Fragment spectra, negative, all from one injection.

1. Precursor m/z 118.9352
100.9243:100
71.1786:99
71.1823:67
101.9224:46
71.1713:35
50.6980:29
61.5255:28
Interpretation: Likely inorganic or metal-containing ion. This scan alone may not settle the call. (p = 0.78) The spectrum may be mixed. RT = 1528 s CE 21.5.

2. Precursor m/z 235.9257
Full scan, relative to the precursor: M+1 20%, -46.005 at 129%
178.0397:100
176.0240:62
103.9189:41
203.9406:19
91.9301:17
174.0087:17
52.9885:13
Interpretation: Likely inorganic or metal-containing ion. This scan alone may not settle the call. (p = 0.78). RT = 1529 s CE 21.5.

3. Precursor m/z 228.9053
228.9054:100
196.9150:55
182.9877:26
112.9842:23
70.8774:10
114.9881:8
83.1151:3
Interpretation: Likely inorganic or metal-containing ion. (p = 0.80). RT = 1529 s CE 21.5.

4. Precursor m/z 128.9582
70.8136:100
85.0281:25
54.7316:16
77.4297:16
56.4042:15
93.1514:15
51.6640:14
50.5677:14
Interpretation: Likely inorganic or metal-containing ion. This scan alone may not settle the call. (p = 0.78) The spectrum may be mixed. RT = 1530 s CE 21.5.

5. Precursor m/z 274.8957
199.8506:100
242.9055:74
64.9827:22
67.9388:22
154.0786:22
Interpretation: Likely inorganic or metal-containing ion. (p = 0.65). RT = 1530 s CE 21.5.

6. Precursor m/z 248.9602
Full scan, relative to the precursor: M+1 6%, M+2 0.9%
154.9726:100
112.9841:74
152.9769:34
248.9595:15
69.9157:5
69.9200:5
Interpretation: Likely inorganic or metal-containing ion. (p = 0.80). RT = 1530 s CE 21.5.

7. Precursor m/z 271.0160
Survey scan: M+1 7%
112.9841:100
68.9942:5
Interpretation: Likely inorganic or metal-containing ion. (p = 0.80). RT = 1530 s CE 21.5.

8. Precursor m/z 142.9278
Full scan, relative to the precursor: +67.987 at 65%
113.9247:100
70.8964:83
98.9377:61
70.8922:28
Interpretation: Likely inorganic or metal-containing ion. (p = 0.80). RT = 1530 s CE 21.5.

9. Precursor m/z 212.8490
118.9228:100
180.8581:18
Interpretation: Likely inorganic or metal-containing ion. (p = 0.80) The spectrum may be mixed. RT = 1530 s CE 21.5.

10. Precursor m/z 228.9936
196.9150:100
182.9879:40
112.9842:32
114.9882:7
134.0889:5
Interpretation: Precursor loses CH2O2 to 182.9879. Ion formula probably C4H3F6O4-. This ion alone may not settle the call. The spectrum may be mixed. RT = 1531 s CE 21.5.

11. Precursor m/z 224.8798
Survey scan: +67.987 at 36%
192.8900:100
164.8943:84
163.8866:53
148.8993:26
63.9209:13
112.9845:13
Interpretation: Likely inorganic or metal-containing ion. (p = 0.80). RT = 1531 s CE 21.5.

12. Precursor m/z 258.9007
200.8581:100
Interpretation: Likely inorganic or metal-containing ion. This scan alone may not settle the call. (p = 0.78). RT = 1532 s CE 21.5.

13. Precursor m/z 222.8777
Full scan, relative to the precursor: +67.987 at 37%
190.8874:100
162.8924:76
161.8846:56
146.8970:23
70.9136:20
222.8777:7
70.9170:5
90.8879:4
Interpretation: Likely inorganic or metal-containing ion. (p = 0.80). RT = 1532 s CE 21.5.

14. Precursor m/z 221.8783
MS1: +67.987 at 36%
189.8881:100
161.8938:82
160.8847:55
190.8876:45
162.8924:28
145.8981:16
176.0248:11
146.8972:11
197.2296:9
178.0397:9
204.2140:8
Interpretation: Likely inorganic or metal-containing ion. (p = 0.80). RT = 1532 s CE 21.5.

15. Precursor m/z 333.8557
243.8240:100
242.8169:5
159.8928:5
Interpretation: Likely inorganic or metal-containing ion. This scan alone may not settle the call. (p = 0.78). RT = 1532 s CE 21.5.

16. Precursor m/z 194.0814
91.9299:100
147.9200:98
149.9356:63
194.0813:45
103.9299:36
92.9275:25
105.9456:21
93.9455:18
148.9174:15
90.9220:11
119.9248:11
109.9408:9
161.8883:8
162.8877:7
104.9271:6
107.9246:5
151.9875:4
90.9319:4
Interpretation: Likely inorganic or metal-containing ion. (p = 0.80) The spectrum may be mixed. RT = 1532 s CE 21.5.

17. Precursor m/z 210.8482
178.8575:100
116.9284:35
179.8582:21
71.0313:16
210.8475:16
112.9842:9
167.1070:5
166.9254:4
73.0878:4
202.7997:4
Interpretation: Likely inorganic or metal-containing ion. (p = 0.80) The spectrum may be mixed. RT = 1532 s CE 21.5.

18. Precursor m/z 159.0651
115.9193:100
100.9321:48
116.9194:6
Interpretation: Likely inorganic or metal-containing ion. (p = 0.80) The spectrum may be mixed. RT = 1532 s CE 21.5.

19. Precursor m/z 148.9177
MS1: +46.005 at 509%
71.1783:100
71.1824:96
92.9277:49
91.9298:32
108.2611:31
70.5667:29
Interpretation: Likely inorganic or metal-containing ion. This scan alone may not settle the call. (p = 0.78). RT = 1533 s CE 21.5.

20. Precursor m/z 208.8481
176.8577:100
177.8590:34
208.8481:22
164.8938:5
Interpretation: Likely inorganic or metal-containing ion. (p = 0.80). RT = 1533 s CE 21.5.

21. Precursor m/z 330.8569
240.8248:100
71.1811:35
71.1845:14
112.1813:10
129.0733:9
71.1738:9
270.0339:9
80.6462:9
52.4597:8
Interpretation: Likely inorganic or metal-containing ion. This scan alone may not settle the call. (p = 0.78). RT = 1534 s CE 21.5.

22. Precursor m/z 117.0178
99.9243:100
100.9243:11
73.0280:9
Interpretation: Likely inorganic or metal-containing ion. (p = 0.80) The spectrum may be mixed. RT = 1534 s CE 21.5.

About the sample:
Organism or sample type: Solanum lycopersicum
Acquired on: Thermo Q Exactive Plus Orbitrap
Method: C30 reversed phase, negative mode
Extract: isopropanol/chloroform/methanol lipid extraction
Strain: Moneymaker
Material: roots
Treatment: control (no waterlogging)
Sample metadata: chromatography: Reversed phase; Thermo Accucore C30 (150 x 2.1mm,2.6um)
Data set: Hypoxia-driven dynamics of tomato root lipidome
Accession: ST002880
